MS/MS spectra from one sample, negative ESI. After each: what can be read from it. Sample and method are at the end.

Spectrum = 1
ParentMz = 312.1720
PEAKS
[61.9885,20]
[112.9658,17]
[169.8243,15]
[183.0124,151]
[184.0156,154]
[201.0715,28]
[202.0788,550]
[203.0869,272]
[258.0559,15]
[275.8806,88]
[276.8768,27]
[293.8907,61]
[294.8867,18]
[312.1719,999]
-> Ion formula C17H27O3S-; adduct and structure open. What was isolated is the M+1 isotope of that ion. tR 12.7 min. Energy setting: 33.

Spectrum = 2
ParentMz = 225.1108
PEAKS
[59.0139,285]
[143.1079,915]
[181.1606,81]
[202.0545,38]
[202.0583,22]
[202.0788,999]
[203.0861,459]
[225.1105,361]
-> Ion formula C10H18NaO4-; adduct and structure open. Another ion of the same compound would help confirm this. tR 12.7 min. Energy setting: 33.

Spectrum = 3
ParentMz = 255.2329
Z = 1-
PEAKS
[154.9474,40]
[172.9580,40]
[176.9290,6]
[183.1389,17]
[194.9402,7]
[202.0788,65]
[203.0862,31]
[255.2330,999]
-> Ion C16H31O2-, likely [M-H]- of C16H32O2; structure open. tR 12.8 min. Energy setting: 33.

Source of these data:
Acquired on: Thermo Orbitrap Exploris 120
Study design: Tests whether loss of TIGAR in intestinal epithelium changes glycolysis and pentose phosphate pathway metabolites in mouse colon. Colon tissue from floxed control and epithelium-specific TIGAR knockout mice was compared with and without DSS-induced colitis, 3 mice per group.
Run type: pooled QC
Run details: chromatography: HILIC; ACQUITY UPLC BEH Amide (150 x 2.1 mm, 1.7 μm); material: Colon
Project: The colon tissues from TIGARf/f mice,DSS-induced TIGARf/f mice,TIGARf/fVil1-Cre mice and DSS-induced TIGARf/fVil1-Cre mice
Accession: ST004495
